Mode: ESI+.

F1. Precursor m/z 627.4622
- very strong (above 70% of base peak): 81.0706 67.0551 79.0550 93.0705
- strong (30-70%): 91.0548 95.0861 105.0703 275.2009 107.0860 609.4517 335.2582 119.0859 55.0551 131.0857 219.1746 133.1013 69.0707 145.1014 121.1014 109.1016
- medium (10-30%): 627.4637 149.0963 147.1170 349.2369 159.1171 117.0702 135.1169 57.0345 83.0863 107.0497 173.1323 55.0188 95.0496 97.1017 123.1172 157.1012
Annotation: Tentative composition C39H63O6+. CE 27.5.
Assigned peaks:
  627.4637 C39H63O6+ (precursor)
  609.4517 C39H61O5+ loss of H2O
  335.2582 C21H35O3+
  275.2009 C18H27O2+
  219.1746 C15H23O+
  173.1323 C13H17+
  159.1171 C12H15+
  157.1012 C12H13+
  149.0963 C10H13O+
  147.1170 C11H15+
  145.1014 C11H13+
  135.1169 C10H15+
  133.1013 C10H13+
  131.0857 C10H11+
  123.1172 C9H15+
  121.1014 C9H13+
  119.0859 C9H11+
  117.0702 C9H9+
  109.1016 C8H13+
  107.0860 C8H11+
  107.0497 C7H7O+
  105.0703 C8H9+
  97.1017 C7H13+
  95.0861 C7H11+
  95.0496 C6H7O+
  93.0705 C7H9+
  91.0548 C7H7+
  83.0863 C6H11+
  81.0706 C6H9+
  79.0550 C6H7+
  69.0707 C5H9+
  67.0551 C5H7+
  57.0345 C3H5O+
  55.0551 C4H7+
  55.0188 C3H3O+

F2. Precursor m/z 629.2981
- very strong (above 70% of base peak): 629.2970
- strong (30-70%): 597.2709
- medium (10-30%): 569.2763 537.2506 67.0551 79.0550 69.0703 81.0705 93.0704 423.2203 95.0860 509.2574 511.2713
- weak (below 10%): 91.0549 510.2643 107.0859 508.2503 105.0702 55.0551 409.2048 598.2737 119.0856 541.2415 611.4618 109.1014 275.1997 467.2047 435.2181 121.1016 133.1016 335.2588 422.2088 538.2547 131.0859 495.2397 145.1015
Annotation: By mass alone: 145.1015 C11H13+, 133.1016 C10H13+, 131.0859 C10H11+, 121.1016 C9H13+, 119.0856 C9H11+, 109.1014 C8H13+, 107.0859 C8H11+, 105.0702 C8H9+, 95.0860 C7H11+, 93.0704 C7H9+, 91.0549 C7H7+, 81.0705 C6H9+, 69.0703 C5H9+. CE 27.5.

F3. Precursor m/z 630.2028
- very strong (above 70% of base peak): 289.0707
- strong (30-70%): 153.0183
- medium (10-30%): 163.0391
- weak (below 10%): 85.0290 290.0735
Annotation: [M+NH4]+ of C27H32O16; a weak lead is O=C1CC(c2ccc(OC3OC(CO)C(O)C(O)C3O)c(O)c2)Oc2cc(OC3OC(CO)C(O)C(O)C3O)cc(O)c21 or something close to it. Class: Flavonoids. CE 27.5.
Assigned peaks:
  289.0707 C15H13O6+
  163.0391 C9H7O3+
  153.0183 C7H5O4+
  85.0290 C4H5O2+

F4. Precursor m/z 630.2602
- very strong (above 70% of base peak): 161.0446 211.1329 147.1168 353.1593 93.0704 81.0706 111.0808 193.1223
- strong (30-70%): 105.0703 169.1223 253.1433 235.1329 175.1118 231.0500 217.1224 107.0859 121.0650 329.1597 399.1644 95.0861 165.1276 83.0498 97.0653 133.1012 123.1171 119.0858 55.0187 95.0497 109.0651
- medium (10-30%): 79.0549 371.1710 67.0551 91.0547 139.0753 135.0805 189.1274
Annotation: By mass alone: 169.1223 C10H17O2+, 165.1276 C11H17O+, 147.1168 C11H15+, 135.0805 C9H11O+, 133.1012 C10H13+, 123.1171 C9H15+, 121.0650 C8H9O+, 119.0858 C9H11+, 111.0808 C7H11O+, 109.0651 C7H9O+, 107.0859 C8H11+, 105.0703 C8H9+, 97.0653 C6H9O+, 95.0861 C7H11+, 95.0497 C6H7O+, 93.0704 C7H9+, 91.0547 C7H7+, 83.0498 C5H7O+, 81.0706 C6H9+, 79.0549 C6H7+. Ranked ion formulas (unconfirmed): C38H36N3O6+ (score 0.18, explains 91%). CE 27.5.

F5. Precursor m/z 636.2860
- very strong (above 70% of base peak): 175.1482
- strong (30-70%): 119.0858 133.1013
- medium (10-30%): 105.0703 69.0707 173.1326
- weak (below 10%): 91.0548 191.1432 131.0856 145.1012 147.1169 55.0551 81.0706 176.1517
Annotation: Ranked ion formulas (unconfirmed): C28H46NO15+ (score 0.87, explains 82%). The first would be C28H42O15 as [M+NH4]+. Under C28H46NO15+: fragments: 191.1432 C13H19O+, 175.1482 C13H19+, 173.1326 C13H17+, 147.1169 C11H15+, 145.1012 C11H13+, 133.1013 C10H13+, 131.0856 C10H11+, 119.0858 C9H11+, 105.0703 C8H9+, 91.0548 C7H7+, 81.0706 C6H9+, 69.0707 C5H9+, 55.0551 C4H7+. CE 27.5.

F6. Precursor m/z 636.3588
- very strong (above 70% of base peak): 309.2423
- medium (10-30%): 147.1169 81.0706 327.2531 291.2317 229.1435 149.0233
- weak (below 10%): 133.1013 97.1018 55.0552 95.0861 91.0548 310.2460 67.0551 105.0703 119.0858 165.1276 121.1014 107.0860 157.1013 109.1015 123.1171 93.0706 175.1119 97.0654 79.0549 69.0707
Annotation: Ranked ion formulas (unconfirmed): C30H54NO13+ (score 0.77, explains 88%). The first would be C30H50O13 as [M+NH4]+. Under C30H54NO13+: assigned ions: 327.2531 C19H35O4+, 309.2423 C19H33O3+, 291.2317 C19H31O2+, 229.1435 C12H21O4+, 175.1119 C12H15O+, 165.1276 C11H17O+, 157.1013 C12H13+, 149.0233 C8H5O3+, 147.1169 C11H15+, 133.1013 C10H13+, 123.1171 C9H15+, 121.1014 C9H13+, 119.0858 C9H11+, 109.1015 C8H13+, 107.0860 C8H11+, 105.0703 C8H9+, 97.1018 C7H13+, 97.0654 C6H9O+, 95.0861 C7H11+, 93.0706 C7H9+, 91.0548 C7H7+, 81.0706 C6H9+, 79.0549 C6H7+, 69.0707 C5H9+, 67.0551 C5H7+, 55.0552 C4H7+. CE 27.5.

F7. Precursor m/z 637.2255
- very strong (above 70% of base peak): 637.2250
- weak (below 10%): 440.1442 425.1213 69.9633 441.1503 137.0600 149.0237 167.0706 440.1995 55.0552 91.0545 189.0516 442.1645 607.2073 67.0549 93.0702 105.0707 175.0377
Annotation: [M+Na]+ of C32H38O12; a weak lead is COc1ccc(C(O)C(CO)Oc2c(OC)cc(C3OCC4C(c5cc(OC)c(O)c(OC)c5)OCC34)cc2OC)cc1O or something close to it. CE 27.5.
Assigned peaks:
  637.2250 C32H38NaO12+ (precursor)
  440.1442 C22H25NaO8+•
  425.1213 C21H22NaO8+
  175.0377 C8H8NaO3+
  167.0706 C9H11O3+
  149.0237 C8H5O3+
  137.0600 C8H9O2+
  105.0707 C8H9+
  93.0702 C7H9+
  91.0545 C7H7+
  67.0549 C5H7+
  55.0552 C4H7+
Chance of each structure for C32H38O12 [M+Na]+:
  COc1cc(C2OCC3C(c4cc(OC)c(OC(CO)C(O)c5cccc(O)c5OC)c(OC)c4)OCC23)cc(OC)c1O (16%)
  buddlenol C, COc1cc(C(O)C(CO)Oc2c(OC)cc(C3OCC4C(c5cc(OC)c(O)c(OC)c5)OCC34)cc2OC)ccc1O (16%)
  COc1ccc(C(O)C(CO)Oc2c(OC)cc(C3OCC4C(c5cc(OC)c(O)c(OC)c5)OCC34)cc2OC)cc1O (13%)
  COc1cc(C(O)C(CO)Oc2c(OC)cc(C3OC(c4cc(OC)c(O)c(OC)c4)C4COCC34)cc2OC)ccc1O (8%)
  COc1cc(C(O)C(OC)Oc2c(OC)cc(C3OCC4C(c5cc(OC)c(O)c(OC)c5)OCC34)cc2OC)ccc1O (7%)
  not listed (40%)

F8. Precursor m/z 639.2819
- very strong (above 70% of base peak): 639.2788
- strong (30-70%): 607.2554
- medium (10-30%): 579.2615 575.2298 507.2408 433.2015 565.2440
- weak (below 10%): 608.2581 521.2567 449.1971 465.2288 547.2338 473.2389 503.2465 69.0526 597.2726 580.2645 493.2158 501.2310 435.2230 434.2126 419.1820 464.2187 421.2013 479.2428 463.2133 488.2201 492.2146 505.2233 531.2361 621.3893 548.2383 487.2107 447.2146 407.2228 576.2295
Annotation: Precursor loses CH4O to 607.2554, C2H2O to 597.2726, C2H4O2 to 579.2615, C5H8O4 to 507.2408. CE 27.5.

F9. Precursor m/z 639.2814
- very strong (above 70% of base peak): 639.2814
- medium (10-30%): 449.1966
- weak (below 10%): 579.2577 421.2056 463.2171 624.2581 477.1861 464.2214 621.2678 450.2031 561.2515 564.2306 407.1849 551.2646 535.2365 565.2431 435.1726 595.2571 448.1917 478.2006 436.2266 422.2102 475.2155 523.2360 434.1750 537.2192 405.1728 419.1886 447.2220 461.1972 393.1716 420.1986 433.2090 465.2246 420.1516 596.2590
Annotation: C36H39N4O7+; most likely C36H38N4O7 as [M+H]+. No structure assigned. Class: Tetrapyrroles and derivatives. CE 27.5.
Assigned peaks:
  639.2814 C36H39N4O7+ (precursor)
  624.2581 C35H36N4O7+•
  595.2571 C34H35N4O6+ loss of C2H4O
  561.2515 C34H33N4O4+ loss of C2H6O3
  523.2360 C31H31N4O4+
  463.2171 C34H27N2+
  450.2031 C25H28N3O5+
  449.1966 C27H29O6+
  448.1917 C30H26NO3+
  435.1726 C28H23N2O3+
  433.2090 C21H29N4O6+
  421.2056 C29H27NO2+•
  419.1886 C27H23N4O+
  407.1849 C23H25N3O4+•
  405.1728 C26H21N4O+

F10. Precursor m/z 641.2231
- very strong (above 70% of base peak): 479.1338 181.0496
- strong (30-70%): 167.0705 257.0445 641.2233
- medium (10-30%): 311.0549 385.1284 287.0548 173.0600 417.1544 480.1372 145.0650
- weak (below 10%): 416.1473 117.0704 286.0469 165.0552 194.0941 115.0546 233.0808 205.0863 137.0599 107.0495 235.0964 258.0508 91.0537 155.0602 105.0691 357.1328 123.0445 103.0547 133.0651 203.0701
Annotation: Tentative composition C33H37O13+. CE 27.5.
Assigned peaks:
  641.2233 C33H37O13+ (precursor)
  479.1338 C26H23O9+
  417.1544 C22H25O8+
  385.1284 C21H21O7+
  311.0549 C17H11O6+
  287.0548 C15H11O6+
  257.0445 C14H9O5+
  235.0964 C13H15O4+
  233.0808 C13H13O4+
  205.0863 C12H13O3+
  203.0701 C12H11O3+
  181.0496 C9H9O4+
  173.0600 C11H9O2+
  167.0705 C9H11O3+
  165.0552 C9H9O3+
  145.0650 C10H9O+
  137.0599 C8H9O2+
  133.0651 C9H9O+
  123.0445 C7H7O2+
  117.0704 C9H9+
  115.0546 C9H7+
  107.0495 C7H7O+
  103.0547 C8H7+
  91.0537 C7H7+

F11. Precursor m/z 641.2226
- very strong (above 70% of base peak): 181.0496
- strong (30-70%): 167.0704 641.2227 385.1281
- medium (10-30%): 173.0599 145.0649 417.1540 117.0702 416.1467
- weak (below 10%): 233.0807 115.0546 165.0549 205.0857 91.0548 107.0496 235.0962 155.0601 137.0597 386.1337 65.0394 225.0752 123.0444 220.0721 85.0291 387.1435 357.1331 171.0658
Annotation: C33H37O13+; most likely C33H36O13 as [M+H]+. No structure assigned. CE 27.5.
Assigned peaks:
  641.2227 C33H37O13+ (precursor)
  416.1467 C22H24O8+•
  387.1435 C21H23O7+
  385.1281 C21H21O7+
  357.1331 C20H21O6+
  235.0962 C13H15O4+
  233.0807 C13H13O4+
  205.0857 C12H13O3+
  181.0496 C9H9O4+
  173.0599 C11H9O2+
  171.0658 C8H11O4+
  167.0704 C9H11O3+
  165.0549 C9H9O3+
  145.0649 C10H9O+
  137.0597 C8H9O2+
  123.0444 C7H7O2+
  117.0702 C9H9+
  115.0546 C9H7+
  107.0496 C7H7O+
  91.0548 C7H7+
  85.0291 C4H5O2+
  65.0394 C5H5+

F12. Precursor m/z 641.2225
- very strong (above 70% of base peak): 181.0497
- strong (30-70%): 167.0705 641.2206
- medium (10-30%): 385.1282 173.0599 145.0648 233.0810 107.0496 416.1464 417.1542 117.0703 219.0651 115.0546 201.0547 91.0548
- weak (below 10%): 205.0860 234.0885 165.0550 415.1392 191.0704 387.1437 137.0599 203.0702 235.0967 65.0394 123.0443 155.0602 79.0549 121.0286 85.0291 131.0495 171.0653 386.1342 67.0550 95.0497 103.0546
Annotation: C33H37O13+; most likely C33H36O13 as [M+H]+. No structure assigned. Class: Furanoid lignans. CE 27.5.
Assigned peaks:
  641.2206 C33H37O13+ (precursor)
  417.1542 C22H25O8+
  416.1464 C22H24O8+•
  415.1392 C22H23O8+
  387.1437 C21H23O7+
  385.1282 C21H21O7+
  235.0967 C13H15O4+
  233.0810 C13H13O4+
  219.0651 C12H11O4+
  205.0860 C12H13O3+
  203.0702 C12H11O3+
  201.0547 C12H9O3+
  191.0704 C11H11O3+
  181.0497 C9H9O4+
  173.0599 C11H9O2+
  171.0653 C8H11O4+
  167.0705 C9H11O3+
  165.0550 C9H9O3+
  145.0648 C10H9O+
  137.0599 C8H9O2+
  131.0495 C9H7O+
  123.0443 C7H7O2+
  121.0286 C7H5O2+
  117.0703 C9H9+
  115.0546 C9H7+
  107.0496 C7H7O+
  103.0546 C8H7+
  95.0497 C6H7O+
  91.0548 C7H7+
  85.0291 C4H5O2+
  79.0549 C6H7+
  67.0550 C5H7+
  65.0394 C5H5+

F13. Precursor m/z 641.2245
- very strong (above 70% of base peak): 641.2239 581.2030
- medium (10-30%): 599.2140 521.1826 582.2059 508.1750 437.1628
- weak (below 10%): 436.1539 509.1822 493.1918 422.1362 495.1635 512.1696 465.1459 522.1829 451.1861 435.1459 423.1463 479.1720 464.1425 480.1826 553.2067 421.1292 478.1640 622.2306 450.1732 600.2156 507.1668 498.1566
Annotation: C34H33N4O9+; most likely C34H32N4O9 as [M+H]+. No structure assigned. CE 27.5.
Assigned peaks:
  641.2239 C34H33N4O9+ (precursor)
  599.2140 C32H31N4O8+ loss of C2H2O
  581.2030 C32H29N4O7+ loss of C2H4O2
  512.1696 C28H24N4O6+•
  498.1566 C29H24NO7+
  495.1635 C25H25N3O8+•
  480.1826 C30H26NO5+
  479.1720 C28H23N4O4+
  465.1459 C28H21N2O5+
  451.1861 C25H27N2O6+
  437.1628 C26H21N4O3+
  423.1463 C25H19N4O3+
  422.1362 C22H20N3O6+

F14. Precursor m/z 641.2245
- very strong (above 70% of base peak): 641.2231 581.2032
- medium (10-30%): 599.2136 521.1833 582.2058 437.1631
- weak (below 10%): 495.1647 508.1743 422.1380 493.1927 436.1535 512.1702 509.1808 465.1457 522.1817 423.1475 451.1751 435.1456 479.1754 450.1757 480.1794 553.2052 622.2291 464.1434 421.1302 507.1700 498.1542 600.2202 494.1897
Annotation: C34H33N4O9+; most likely C34H32N4O9 as [M+H]+. No structure assigned. CE 27.5.
Assigned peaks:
  641.2231 C34H33N4O9+ (precursor)
  599.2136 C32H31N4O8+ loss of C2H2O
  581.2032 C32H29N4O7+ loss of C2H4O2
  509.1808 C28H29O9+
  479.1754 C33H23N2O2+
  465.1457 C28H21N2O5+

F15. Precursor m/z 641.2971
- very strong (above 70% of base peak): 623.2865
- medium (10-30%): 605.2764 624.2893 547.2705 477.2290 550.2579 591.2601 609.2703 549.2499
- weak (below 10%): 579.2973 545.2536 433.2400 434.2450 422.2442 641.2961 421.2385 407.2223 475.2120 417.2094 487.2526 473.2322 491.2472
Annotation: C36H41N4O7+; most likely C36H40N4O7 as [M+H]+. No structure assigned. Class: Tetrapyrroles and derivatives. CE 27.5.
Assigned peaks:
  641.2961 C36H41N4O7+ (precursor)
  623.2865 C36H39N4O6+ loss of H2O
  609.2703 C35H37N4O6+ loss of CH4O
  605.2764 C36H37N4O5+ loss of 2 H2O
  591.2601 C35H35N4O5+ loss of CH6O2
  579.2973 C35H39N4O4+ loss of CH2O3
  550.2579 C30H36N3O7+ loss of C6H5N
  549.2499 C33H33N4O4+ loss of C3H8O3
  475.2120 C29H31O6+
  434.2450 C26H32N3O3+
  433.2400 C29H29N4+
  422.2442 C25H32N3O3+
  407.2223 C26H31O4+

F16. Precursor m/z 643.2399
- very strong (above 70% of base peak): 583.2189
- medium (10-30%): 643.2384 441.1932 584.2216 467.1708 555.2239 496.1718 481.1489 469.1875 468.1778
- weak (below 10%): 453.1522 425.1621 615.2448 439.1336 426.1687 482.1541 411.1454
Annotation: Tentative composition C34H35N4O9+. CE 27.5.
Assigned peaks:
  643.2384 C34H35N4O9+ (precursor)
  615.2448 C33H35N4O8+ loss of CO
  583.2189 C32H31N4O7+ loss of C2H4O2
  555.2239 C31H31N4O6+ loss of C3H4O3
  496.1718 C25H26N3O8+
  468.1778 C24H26N3O7+
  467.1708 C26H27O8+
  439.1336 C31H19O3+
  425.1621 C25H21N4O3+

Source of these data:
Source given for the study: Platycodon grandiflorus
Acquired on: Q Exactive
Project: Reference metabolome of Platycodon grandiflorus, several tissues, redundant spectra removed
